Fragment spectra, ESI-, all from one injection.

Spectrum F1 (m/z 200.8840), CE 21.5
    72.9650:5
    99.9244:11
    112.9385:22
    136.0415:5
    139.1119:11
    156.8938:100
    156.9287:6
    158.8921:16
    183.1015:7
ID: Likely inorganic or metal-containing ion. Confidence 0.65. The spectrum may be mixed. RT = 0.3 min

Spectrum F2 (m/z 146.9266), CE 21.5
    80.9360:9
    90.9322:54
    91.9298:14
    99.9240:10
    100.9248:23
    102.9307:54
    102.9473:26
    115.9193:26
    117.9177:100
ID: Likely inorganic or metal-containing ion. Confidence 0.65. The spectrum may be mixed. RT = 0.5 min

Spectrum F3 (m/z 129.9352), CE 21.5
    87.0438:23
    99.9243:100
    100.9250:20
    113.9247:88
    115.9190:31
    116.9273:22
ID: Likely inorganic or metal-containing ion. Confidence 0.80. RT = 0.8 min

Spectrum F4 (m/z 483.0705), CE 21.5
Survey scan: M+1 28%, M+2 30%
    161.0443:2
    227.1287:5
    283.1557:2
    285.1707:9
    300.0288:3
    301.0356:5 (C15H9O7-)
    447.0934:100 (C21H19O11-)
ID: [M+Cl]- of C21H20O11; probably quercitrin, CC1OC(Oc2c(-c3ccc(O)c(O)c3)oc3cc(O)cc(O)c3c2=O)C(O)C(O)C1O or a near isomer. Confidence 0.90. RT = 0.9 min.
Possible structures for C21H20O11 [M+Cl]- (probability): quercitrin, CC1OC(Oc2c(-c3ccc(O)c(O)c3)oc3cc(O)cc(O)c3c2=O)C(O)C(O)C1O (0.34); Quercetin-7-O-rhamnoside, CC1OC(Oc2cc(O)c3c(=O)c(O)c(-c4ccc(O)c(O)c4)oc3c2)C(O)C(O)C1O (0.18); O=c1c(OC2CC(O)C(O)C(CO)O2)c(-c2ccc(O)c(O)c2)oc2cc(O)cc(O)c12 (0.07); quercetin 3-O-rhamnofuranoside, CC(O)C1OC(Oc2c(-c3ccc(O)c(O)c3)oc3cc(O)cc(O)c3c2=O)C(O)C1O (0.05); O=c1c(OC2CC(O)C(O)C(O)C2O)c(-c2ccc(O)c(O)c2)oc2cc(O)cc(O)c12 (0.04); not listed (0.32)

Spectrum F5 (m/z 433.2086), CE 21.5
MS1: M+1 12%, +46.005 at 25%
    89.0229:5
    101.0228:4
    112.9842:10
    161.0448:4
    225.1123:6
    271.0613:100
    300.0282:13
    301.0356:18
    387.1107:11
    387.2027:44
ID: Best ion formula, uncertain: C20H33O10-. This ion alone may not settle the call. Much of the strong signal is not assigned to this ion. RT = 1.0 min

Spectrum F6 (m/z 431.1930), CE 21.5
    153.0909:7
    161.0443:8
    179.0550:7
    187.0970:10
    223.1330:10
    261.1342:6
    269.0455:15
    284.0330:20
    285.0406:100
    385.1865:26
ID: The ion is C20H31O10-. The spectrum may be mixed. RT = 1.0 min

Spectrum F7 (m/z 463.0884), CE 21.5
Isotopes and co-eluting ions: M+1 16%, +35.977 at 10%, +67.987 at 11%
    89.0229:2
    255.1236:18
    255.1598:9
    263.1286:2
    293.0869:3
    300.0273:7 (C15H8O7-•)
    301.0355:15 (C15H9O7-)
    316.0229:11 (C15H8O8-•)
    317.0295:4 (C15H9O8-)
    463.0885:100 (precursor)
ID: Likely formula C21H20O12 ([M-H]-, ion C21H19O12-). Confidence 0.86. RT = 1.0 min.
Possible structures for C21H20O12 [M-H]- (probability): Hyperoside, O=c1c(OC2OC(CO)C(O)C(O)C2O)c(-c2ccc(O)c(O)c2)oc2cc(O)cc(O)c12 (0.11); O=c1oc2cc(O)cc(O)c2c(-c2ccc(O)c(O)c2)c1OC1OC(CO)C(O)C(O)C1O (0.05); Tricetin 7-O-glucoside, O=c1cc(-c2cc(O)c(O)c(O)c2)oc2cc(OC3OC(CO)C(O)C(O)C3O)cc(O)c12 (0.04); O=c1cc2oc(-c3ccc(O)c(O)c3)c(OC3OC(CO)C(O)C(O)C3O)c(O)c-2c(O)c1 (0.04); Isoquercetrin, O=c1c(OCC2OC(O)C(O)C(O)C2O)c(-c2ccc(O)c(O)c2)oc2cc(O)cc(O)c12 (0.04); not listed (0.72)

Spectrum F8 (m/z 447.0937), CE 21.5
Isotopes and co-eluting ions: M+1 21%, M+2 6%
    89.0228:1
    239.1287:5
    285.0405:12 (C15H9O6-)
    300.0276:21 (C15H8O7-•)
    301.0354:37 (C15H9O7-)
    401.1404:1
    447.0934:100 (precursor)
ID: [M-H]- of C21H20O11; a weak lead is quercitrin, CC1OC(Oc2c(-c3ccc(O)c(O)c3)oc3cc(O)cc(O)c3c2=O)C(O)C(O)C1O or something close to it. Confidence 0.53. RT = 1.0 min.
Possible structures for C21H20O11 [M-H]- (probability): quercitrin, CC1OC(Oc2c(-c3ccc(O)c(O)c3)oc3cc(O)cc(O)c3c2=O)C(O)C(O)C1O (0.53); O=c1c(OC2CC(O)C(O)C(CO)O2)c(-c2ccc(O)c(O)c2)oc2cc(O)cc(O)c12 (0.04); not listed (0.43)

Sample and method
Organism: Solanum lycopersicum
Instrument: Thermo Q Exactive Plus Orbitrap
Preparation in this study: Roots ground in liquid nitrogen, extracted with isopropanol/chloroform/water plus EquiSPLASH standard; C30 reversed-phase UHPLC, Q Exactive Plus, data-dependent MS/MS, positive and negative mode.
Material: roots
Extract: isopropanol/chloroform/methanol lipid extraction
Method: C30 reversed phase, negative mode
Treatment: hypoxia (48 h waterlogging)
Strain: Moneymaker
Data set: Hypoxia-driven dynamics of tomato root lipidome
